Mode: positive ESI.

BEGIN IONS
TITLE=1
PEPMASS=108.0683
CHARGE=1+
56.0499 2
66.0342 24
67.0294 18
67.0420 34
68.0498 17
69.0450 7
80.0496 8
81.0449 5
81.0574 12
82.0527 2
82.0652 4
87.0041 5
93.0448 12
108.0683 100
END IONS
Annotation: Losses from the precursor: HCN to 81.0574. Small ions: 93.0448 C5H5N2+, 81.0449 C4H5N2+, 80.0496 C5H6N+, 69.0450 C3H5N2+, 68.0498 C4H6N+, 67.0294 C3H3N2+, 66.0342 C4H4N+. RT = 7.4 min

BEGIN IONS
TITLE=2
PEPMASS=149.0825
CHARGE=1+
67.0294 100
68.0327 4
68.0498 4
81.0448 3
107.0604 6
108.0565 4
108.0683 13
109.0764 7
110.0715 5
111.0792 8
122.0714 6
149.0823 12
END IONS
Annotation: Likely formula C7H8N4 ([M+H]+, ion C7H9N4+). RT = 7.4 min.
Ranked candidates for C7H8N4 [M+H]+: (2,6-dimethylpyrimidin-4-yl)cyanamide, Cc1cc(NC#N)nc(C)n1 (0.40); (4,6-Dimethylpyrimidin-2-yl)cyanamide, Cc1cc(C)nc(NC#N)n1 (0.14); 5,7-dimethyl-[1,2,4]triazolo[1,5-a]pyrimidine, Cc1cc(C)n2ncnc2n1 (0.10); something else (0.36)
Peaks: 149.0823 precursor; 122.0714 C6H8N3+ (loss of HCN); 110.0715 C5H8N3+ (loss of C2HN); 109.0764 C6H9N2+ (loss of CN2); 108.0683 C6H8N2+•; 108.0565 C5H6N3+ (loss of C2H3N); 107.0604 C6H7N2+ (loss of CH2N2); 68.0498 C4H6N+ (loss of C3H3N3); 67.0294 C3H3N2+ (loss of C4H6N2)

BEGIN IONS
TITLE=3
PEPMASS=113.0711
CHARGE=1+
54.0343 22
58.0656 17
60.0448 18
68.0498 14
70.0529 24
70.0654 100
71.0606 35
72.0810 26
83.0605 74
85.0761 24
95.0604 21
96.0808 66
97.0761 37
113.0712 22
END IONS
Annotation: Likely formula C5H8N2O ([M+H]+, ion C5H9N2O+). RT = 7.3 min.
Peaks: 113.0712 precursor; 95.0604 C5H7N2+ (loss of H2O); 85.0761 C4H9N2+ (loss of CO); 83.0605 C4H7N2+ (loss of CH2O); 71.0606 C3H7N2+ (loss of C2H2O); 70.0654 C4H8N+ (loss of HNCO); 68.0498 C4H6N+ (loss of CH3NO); 60.0448 C2H6NO+ (loss of C3H3N); 58.0656 C3H8N+ (loss of C2HNO); 54.0343 C3H4N+ (loss of C2H5NO)

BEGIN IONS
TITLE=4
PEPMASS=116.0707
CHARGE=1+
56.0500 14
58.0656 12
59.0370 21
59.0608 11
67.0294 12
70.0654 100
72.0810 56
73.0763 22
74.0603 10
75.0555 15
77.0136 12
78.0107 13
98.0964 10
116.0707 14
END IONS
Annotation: Likely Proline, O=C(O)C1CCCN1 (C5H9NO2, [M+H]+). Likely class: Carboxylic acids and derivatives. RT = 7.3 min.
Ranked candidates for C5H9NO2 [M+H]+: Proline, O=C(O)C1CCCN1 (0.71); 2-(prop-1-enylamino)acetic acid, CC=CNCC(=O)O (0.05); something else (0.24)
Peaks: 116.0707 precursor; 74.0603 C3H8NO+ (loss of C2H2O); 72.0810 C4H10N+ (loss of CO2); 70.0654 C4H8N+ pyrrolinium (proline/pyrrolidine immonium); 58.0656 C3H8N+ (loss of C2H2O2); 56.0500 C3H6N+ (loss of C2H4O2)

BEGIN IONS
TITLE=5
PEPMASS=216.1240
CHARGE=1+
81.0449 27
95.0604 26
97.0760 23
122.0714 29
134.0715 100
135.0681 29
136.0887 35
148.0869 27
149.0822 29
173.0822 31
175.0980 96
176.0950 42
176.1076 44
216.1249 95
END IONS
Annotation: Tentative composition C11H14N5+. The call may need more than this one scan. RT = 7.3 min.
Peaks: 216.1249 precursor; 175.0980 C9H11N4+ (loss of C2H3N); 173.0822 C9H9N4+ (loss of C2H5N); 149.0822 C7H9N4+ (loss of C4H5N); 148.0869 C8H10N3+ (loss of C3H4N2); 134.0715 C7H8N3+ (loss of C4H6N2); 122.0714 C6H8N3+ (loss of C5H6N2); 97.0760 C5H9N2+; 95.0604 C5H7N2+; 81.0449 C4H5N2+

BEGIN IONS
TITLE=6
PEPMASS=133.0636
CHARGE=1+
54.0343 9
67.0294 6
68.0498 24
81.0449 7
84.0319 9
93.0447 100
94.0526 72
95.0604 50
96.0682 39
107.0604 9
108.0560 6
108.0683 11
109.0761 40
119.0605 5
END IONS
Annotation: Small ions: 93.0447 C5H5N2+, 67.0294 C3H3N2+. RT = 7.3 min

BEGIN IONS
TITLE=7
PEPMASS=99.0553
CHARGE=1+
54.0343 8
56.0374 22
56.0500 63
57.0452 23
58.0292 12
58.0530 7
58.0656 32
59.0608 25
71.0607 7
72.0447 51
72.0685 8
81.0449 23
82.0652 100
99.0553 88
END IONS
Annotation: Likely formula C4H6N2O ([M+H]+, ion C4H7N2O+). RT = 7.3 min.
Peaks: 99.0553 precursor; 81.0449 C4H5N2+ (loss of H2O); 72.0447 C3H6NO+ (loss of HCN); 71.0607 C3H7N2+ (loss of CO); 58.0292 C2H4NO+ (loss of C2H3N); 57.0452 C2H5N2+ (loss of C2H2O); 56.0500 C3H6N+ (loss of HNCO); 54.0343 C3H4N+ (loss of CH3NO)

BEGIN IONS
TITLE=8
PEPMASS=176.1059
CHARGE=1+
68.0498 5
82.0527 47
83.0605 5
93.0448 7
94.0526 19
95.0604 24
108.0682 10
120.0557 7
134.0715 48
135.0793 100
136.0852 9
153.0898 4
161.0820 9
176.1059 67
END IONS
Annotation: Tentative composition C11H14NO+. The call may need more than this one scan. RT = 7.3 min.
Peaks: 176.1059 precursor; 135.0793 C9H11O+ (loss of C2H3N); 134.0715 C9H10O+•; 68.0498 C4H6N+

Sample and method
Sample origin: Mus musculus
Instrument: Q-Exactive
Study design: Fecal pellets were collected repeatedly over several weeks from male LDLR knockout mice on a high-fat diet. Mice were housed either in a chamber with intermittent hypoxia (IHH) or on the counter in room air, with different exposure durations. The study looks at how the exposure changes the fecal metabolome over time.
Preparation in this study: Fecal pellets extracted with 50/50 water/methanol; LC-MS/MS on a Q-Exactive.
Sample metadata: latitude and longitude as deposited: 32.84 N, 117.26 W; dose: 8 weeks; material: feces; extract: 50/50 water/methanol; cage: 1; time: collection 10; treatment: intermittent hypoxia (IHH); medium: high-fat diet; genotype: LDLR knockout; setting: In chamber
Study: Mouse Fecal Metabolites
